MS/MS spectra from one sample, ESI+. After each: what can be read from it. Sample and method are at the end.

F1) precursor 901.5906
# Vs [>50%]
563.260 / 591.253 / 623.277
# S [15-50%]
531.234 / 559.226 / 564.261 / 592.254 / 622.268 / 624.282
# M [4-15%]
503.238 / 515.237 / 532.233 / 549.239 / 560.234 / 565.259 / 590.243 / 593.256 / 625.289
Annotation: Tentative composition C56H77N4O6+. A better scan would help confirm this. RT 9.1 min.
Assigned peaks: m/z 531.234 C33H31N4O3+ | m/z 549.239 C34H33N2O5+ | m/z 560.234 C36H34NO5+ | m/z 563.260 C34H35N4O4+ | m/z 565.259 C36H37O6+ | m/z 623.277 C36H39N4O6+
Possible structures for C56H76N4O6 [M+H]+ (probability): C=CC1=C(C)C2=NC1=CC1=NC(=CC3=C(C)C4=C(O)C(OC)(C(=O)OC)C(=C5NC(=C2)C(C)C5CCC(=O)OCC=C(C)CCCC(C)CCCC(C)CCCC(C)C)C4=N3)C(CC)=C1C 0.12 | not listed 0.88

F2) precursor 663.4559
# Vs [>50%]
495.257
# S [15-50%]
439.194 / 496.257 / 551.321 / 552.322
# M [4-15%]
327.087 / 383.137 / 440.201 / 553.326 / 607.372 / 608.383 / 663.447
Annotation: Tentative composition C42H64O4P+. Much of the strong signal is not assigned to this ion. RT 9.5 min.

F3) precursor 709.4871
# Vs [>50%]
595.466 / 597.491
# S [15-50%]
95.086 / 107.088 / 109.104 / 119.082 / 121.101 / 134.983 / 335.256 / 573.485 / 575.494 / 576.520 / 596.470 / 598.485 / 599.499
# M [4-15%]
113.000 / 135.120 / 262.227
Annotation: Tentative composition C38H71NaO8P+. A better scan would help confirm this. RT 10.3 min.
Assigned peaks: m/z 95.086 C7H11+ | m/z 121.101 C9H13+ | m/z 134.983 C3H4O4P+ | m/z 599.499 C37H68NaO4+

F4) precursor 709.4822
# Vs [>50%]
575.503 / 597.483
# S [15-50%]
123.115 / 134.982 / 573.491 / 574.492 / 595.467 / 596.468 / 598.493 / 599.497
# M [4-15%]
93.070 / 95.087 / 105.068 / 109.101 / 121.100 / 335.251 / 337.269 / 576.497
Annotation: Tentative composition C38H71NaO8P+. A better scan would help confirm this. RT 10.4 min.
Assigned peaks: m/z 93.070 C7H9+ | m/z 109.101 C8H13+ | m/z 121.100 C9H13+

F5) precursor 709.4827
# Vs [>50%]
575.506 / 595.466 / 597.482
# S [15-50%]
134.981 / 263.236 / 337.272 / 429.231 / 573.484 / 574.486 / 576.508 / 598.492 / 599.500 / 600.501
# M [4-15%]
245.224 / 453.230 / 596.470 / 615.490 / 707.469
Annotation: Tentative composition C38H71NaO8P+. RT 10.8 min.
Assigned peaks: m/z 134.981 CH5NaO4P+ | m/z 429.231 C20H39NaO6P+ | m/z 453.230 C22H39NaO6P+ | m/z 575.506 C37H67O4+ | m/z 599.500 C37H68NaO4+
Possible structures for C38H71O8P [M+Na]+ (probability): CCCCCC=CCC=CCCCCCCCC(=O)OC(COC(=O)CCCCCCCCCCCCCCC)COP(=O)(O)OC 0.29 | CCCCCCC=CCC=CCCCCCCCC(=O)OC(COC(=O)CCCCCCCCCCCCCC)COP(=O)(O)OC 0.04 | CCCCCC=CCC=CCCCCCCCC(=O)OCC(COP(=O)(O)OC)OC(=O)CCCCCCCCCCCCCCC (in silico) 0.03 | CCCCC=CCC=CCCCCCCCC(=O)OC(COC(=O)CCCCCCCCCCCCCCCC)COP(=O)(O)OC 0.03 | not listed 0.61

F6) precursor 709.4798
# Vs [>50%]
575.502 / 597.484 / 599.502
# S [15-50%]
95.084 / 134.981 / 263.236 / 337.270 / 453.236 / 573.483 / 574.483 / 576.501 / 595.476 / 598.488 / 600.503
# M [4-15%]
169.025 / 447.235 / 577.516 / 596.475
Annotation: Ion formula C38H71NaO8P+; adduct and structure open. Another ion of the same compound would help confirm this. RT 10.8 min.
Assigned peaks: m/z 134.981 CH5NaO4P+ | m/z 453.236 C22H39NaO6P+ | m/z 599.502 C37H68NaO4+

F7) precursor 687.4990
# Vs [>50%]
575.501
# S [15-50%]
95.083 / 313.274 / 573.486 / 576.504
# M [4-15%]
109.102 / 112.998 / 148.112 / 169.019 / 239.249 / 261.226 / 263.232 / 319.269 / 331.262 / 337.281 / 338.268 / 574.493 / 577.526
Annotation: Tentatively CCCCCC=CCC=CCCCCCCCC(=O)OC(COC(=O)CCCCCCCCCCCCCCC)COP(=O)(O)OC or a related isomer (C38H71O8P, [M+H]+). Likely class: Glycerophospholipids. RT 10.8 min.
Assigned peaks: m/z 95.083 C7H11+ | m/z 109.102 C8H13+ | m/z 112.998 CH6O4P+ | m/z 313.274 C19H37O3+ | m/z 331.262 C22H35O2+ | m/z 573.486 C37H65O4+ | m/z 575.501 C37H67O4+
Possible structures for C38H71O8P [M+H]+ (probability): CCCCCC=CCC=CCCCCCCCC(=O)OC(COC(=O)CCCCCCCCCCCCCCC)COP(=O)(O)OC 0.60 | CCCCCC=CCC=CCCCCCCCC(=O)OCC(COP(=O)(O)OC)OC(=O)CCCCCCCCCCCCCCC (in silico) 0.04 | not listed 0.36

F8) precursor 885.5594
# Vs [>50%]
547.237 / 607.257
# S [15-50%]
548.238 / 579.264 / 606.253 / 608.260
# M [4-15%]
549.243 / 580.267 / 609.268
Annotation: Likely formula C55H72N4O6 ([M+H]+, ion C55H73N4O6+). RT 10.9 min.
Assigned peaks: m/z 547.237 C33H31N4O4+ | m/z 579.264 C34H35N4O5+ | m/z 606.253 C36H36N3O6+ | m/z 607.257 C35H35N4O6+ | m/z 609.268 C35H37N4O6+
Possible structures for C55H72N4O6 [M+H]+ (probability): C=CC1=C(C)C2=NC1=CC1=NC(=C(CC)C1=CO)C=c1[nH]c3c(c1C)C(=O)C(C(=O)OC)C=3C1=NC(=C2)C(C)C1CCC(=O)OCC=C(C)CCCC(C)CCCC(C)CCCC(C)C 0.30 | C=CC1=C(C)C2=NC1=CC1=NC(=CC3=NC4=C(C5=NC(=C2)C(C)C5CCC(=O)OCC=C(C)CCCC(C)CCCC(C)CCCC(C)C)C(O)(C(=O)OC)C(=O)C4=C3C)C(CC)=C1C 0.07 | C=CC1=C2C=C3N=C(C=c4[nH]c5c(c4C)C(=O)C(C(=O)OC)C=5C4=NC(=CC(=N2)C1=CO)C(C)C4CCC(=O)OCC=C(C)CCCC(C)CCCC(C)CCCC(C)C)C(CC)=C3C 0.04 | not listed 0.59

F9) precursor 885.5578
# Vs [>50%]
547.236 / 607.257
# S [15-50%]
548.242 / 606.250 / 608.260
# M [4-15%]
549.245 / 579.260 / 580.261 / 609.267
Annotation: Likely formula C55H72N4O6 ([M+H]+, ion C55H73N4O6+). RT 11.0 min.
Assigned peaks: m/z 547.236 C33H31N4O4+ | m/z 579.260 C34H35N4O5+ | m/z 580.261 C36H38NO6+ | m/z 606.250 C36H36N3O6+ | m/z 607.257 C35H35N4O6+ | m/z 609.267 C35H37N4O6+
Possible structures for C55H72N4O6 [M+H]+ (probability): C=CC1=C(C)C2=NC1=CC1=NC(=C(CC)C1=CO)C=c1[nH]c3c(c1C)C(=O)C(C(=O)OC)C=3C1=NC(=C2)C(C)C1CCC(=O)OCC=C(C)CCCC(C)CCCC(C)CCCC(C)C 0.30 | C=CC1=C(C)C2=NC1=CC1=NC(=CC3=NC4=C(C5=NC(=C2)C(C)C5CCC(=O)OCC=C(C)CCCC(C)CCCC(C)CCCC(C)C)C(O)(C(=O)OC)C(=O)C4=C3C)C(CC)=C1C 0.07 | C=CC1=C2C=C3N=C(C=c4[nH]c5c(c4C)C(=O)C(C(=O)OC)C=5C4=NC(=CC(=N2)C1=CO)C(C)C4CCC(=O)OCC=C(C)CCCC(C)CCCC(C)CCCC(C)C)C(CC)=C3C 0.04 | not listed 0.59

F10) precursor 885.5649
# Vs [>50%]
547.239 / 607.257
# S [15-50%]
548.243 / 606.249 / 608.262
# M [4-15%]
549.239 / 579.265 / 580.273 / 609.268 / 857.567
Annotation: Likely formula C55H72N4O6 ([M+H]+, ion C55H73N4O6+). RT 11.1 min.
Assigned peaks: m/z 547.239 C36H35O5+ | m/z 549.239 C34H33N2O5+ | m/z 579.265 C37H39O6+ | m/z 580.273 C35H38N3O5+ | m/z 607.257 C35H35N4O6+ | m/z 609.268 C35H37N4O6+
Possible structures for C55H72N4O6 [M+H]+ (probability): C=CC1=C(C)C2=NC1=CC1=NC(=C(CC)C1=CO)C=c1[nH]c3c(c1C)C(=O)C(C(=O)OC)C=3C1=NC(=C2)C(C)C1CCC(=O)OCC=C(C)CCCC(C)CCCC(C)CCCC(C)C 0.30 | C=CC1=C(C)C2=NC1=CC1=NC(=CC3=NC4=C(C5=NC(=C2)C(C)C5CCC(=O)OCC=C(C)CCCC(C)CCCC(C)CCCC(C)C)C(O)(C(=O)OC)C(=O)C4=C3C)C(CC)=C1C 0.07 | C=CC1=C2C=C3N=C(C=c4[nH]c5c(c4C)C(=O)C(C(=O)OC)C=5C4=NC(=CC(=N2)C1=CO)C(C)C4CCC(=O)OCC=C(C)CCCC(C)CCCC(C)CCCC(C)C)C(CC)=C3C 0.04 | not listed 0.59

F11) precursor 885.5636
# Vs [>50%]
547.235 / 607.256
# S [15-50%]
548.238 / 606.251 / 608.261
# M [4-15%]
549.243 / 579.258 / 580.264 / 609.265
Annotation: Likely formula C55H72N4O6 ([M+H]+, ion C55H73N4O6+). RT 11.1 min.
Assigned peaks: m/z 547.235 C33H31N4O4+ | m/z 579.258 C34H35N4O5+ | m/z 606.251 C36H36N3O6+ | m/z 607.256 C35H35N4O6+
Possible structures for C55H72N4O6 [M+H]+ (probability): C=CC1=C(C)C2=NC1=CC1=NC(=C(CC)C1=CO)C=c1[nH]c3c(c1C)C(=O)C(C(=O)OC)C=3C1=NC(=C2)C(C)C1CCC(=O)OCC=C(C)CCCC(C)CCCC(C)CCCC(C)C 0.30 | C=CC1=C(C)C2=NC1=CC1=NC(=CC3=NC4=C(C5=NC(=C2)C(C)C5CCC(=O)OCC=C(C)CCCC(C)CCCC(C)CCCC(C)C)C(O)(C(=O)OC)C(=O)C4=C3C)C(CC)=C1C 0.07 | C=CC1=C2C=C3N=C(C=c4[nH]c5c(c4C)C(=O)C(C(=O)OC)C=5C4=NC(=CC(=N2)C1=CO)C(C)C4CCC(=O)OCC=C(C)CCCC(C)CCCC(C)CCCC(C)C)C(CC)=C3C 0.04 | not listed 0.59

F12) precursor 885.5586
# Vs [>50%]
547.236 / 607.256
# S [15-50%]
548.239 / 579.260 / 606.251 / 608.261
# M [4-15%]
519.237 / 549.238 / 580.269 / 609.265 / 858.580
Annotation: Likely formula C55H72N4O6 ([M+H]+, ion C55H73N4O6+). Likely class: Tetrapyrroles and derivatives. RT 11.1 min.
Assigned peaks: m/z 519.237 C32H31N4O3+ | m/z 547.236 C33H31N4O4+ | m/z 579.260 C34H35N4O5+ | m/z 580.269 C36H38NO6+ | m/z 606.251 C36H36N3O6+ | m/z 607.256 C35H35N4O6+
Possible structures for C55H72N4O6 [M+H]+ (probability): C=CC1=C(C)C2=NC1=CC1=NC(=C(CC)C1=CO)C=c1[nH]c3c(c1C)C(=O)C(C(=O)OC)C=3C1=NC(=C2)C(C)C1CCC(=O)OCC=C(C)CCCC(C)CCCC(C)CCCC(C)C 0.30 | C=CC1=C(C)C2=NC1=CC1=NC(=CC3=NC4=C(C5=NC(=C2)C(C)C5CCC(=O)OCC=C(C)CCCC(C)CCCC(C)CCCC(C)C)C(O)(C(=O)OC)C(=O)C4=C3C)C(CC)=C1C 0.07 | C=CC1=C2C=C3N=C(C=c4[nH]c5c(c4C)C(=O)C(C(=O)OC)C=5C4=NC(=CC(=N2)C1=CO)C(C)C4CCC(=O)OCC=C(C)CCCC(C)CCCC(C)CCCC(C)C)C(CC)=C3C 0.04 | not listed 0.59

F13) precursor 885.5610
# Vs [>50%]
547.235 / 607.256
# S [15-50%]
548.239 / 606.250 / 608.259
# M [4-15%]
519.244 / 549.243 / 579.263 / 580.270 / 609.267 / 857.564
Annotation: Likely formula C55H72N4O6 ([M+H]+, ion C55H73N4O6+). RT 11.1 min.
Assigned peaks: m/z 519.244 C30H35N2O6+ | m/z 547.235 C33H31N4O4+ | m/z 579.263 C34H35N4O5+ | m/z 580.270 C36H38NO6+ | m/z 606.250 C36H36N3O6+ | m/z 607.256 C35H35N4O6+ | m/z 609.267 C35H37N4O6+
Possible structures for C55H72N4O6 [M+H]+ (probability): C=CC1=C(C)C2=NC1=CC1=NC(=C(CC)C1=CO)C=c1[nH]c3c(c1C)C(=O)C(C(=O)OC)C=3C1=NC(=C2)C(C)C1CCC(=O)OCC=C(C)CCCC(C)CCCC(C)CCCC(C)C 0.30 | C=CC1=C(C)C2=NC1=CC1=NC(=CC3=NC4=C(C5=NC(=C2)C(C)C5CCC(=O)OCC=C(C)CCCC(C)CCCC(C)CCCC(C)C)C(O)(C(=O)OC)C(=O)C4=C3C)C(CC)=C1C 0.07 | C=CC1=C2C=C3N=C(C=c4[nH]c5c(c4C)C(=O)C(C(=O)OC)C=5C4=NC(=CC(=N2)C1=CO)C(C)C4CCC(=O)OCC=C(C)CCCC(C)CCCC(C)CCCC(C)C)C(CC)=C3C 0.04 | not listed 0.59

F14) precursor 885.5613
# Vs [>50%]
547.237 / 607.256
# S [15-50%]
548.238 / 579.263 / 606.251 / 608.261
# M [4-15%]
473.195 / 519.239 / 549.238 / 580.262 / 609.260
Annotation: Likely formula C55H72N4O6 ([M+H]+, ion C55H73N4O6+). Likely class: Tetrapyrroles and derivatives. RT 11.2 min.
Assigned peaks: m/z 519.239 C32H31N4O3+ | m/z 547.237 C33H31N4O4+ | m/z 579.263 C34H35N4O5+ | m/z 580.262 C36H38NO6+ | m/z 606.251 C36H36N3O6+ | m/z 607.256 C35H35N4O6+
Possible structures for C55H72N4O6 [M+H]+ (probability): C=CC1=C(C)C2=NC1=CC1=NC(=C(CC)C1=CO)C=c1[nH]c3c(c1C)C(=O)C(C(=O)OC)C=3C1=NC(=C2)C(C)C1CCC(=O)OCC=C(C)CCCC(C)CCCC(C)CCCC(C)C 0.30 | C=CC1=C(C)C2=NC1=CC1=NC(=CC3=NC4=C(C5=NC(=C2)C(C)C5CCC(=O)OCC=C(C)CCCC(C)CCCC(C)CCCC(C)C)C(O)(C(=O)OC)C(=O)C4=C3C)C(CC)=C1C 0.07 | C=CC1=C2C=C3N=C(C=c4[nH]c5c(c4C)C(=O)C(C(=O)OC)C=5C4=NC(=CC(=N2)C1=CO)C(C)C4CCC(=O)OCC=C(C)CCCC(C)CCCC(C)CCCC(C)C)C(CC)=C3C 0.04 | not listed 0.59

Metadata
Organisms in the study include: Solanum lycopersicum, Capsicum annuum, Solanum umbelliferum
Mass spectrometer: micrOTOF-Q II
Run details: extract: ethyl acetate:methanol:water 2:2:1; material: stem
Title: 3D Nightshades MTQ
MassIVE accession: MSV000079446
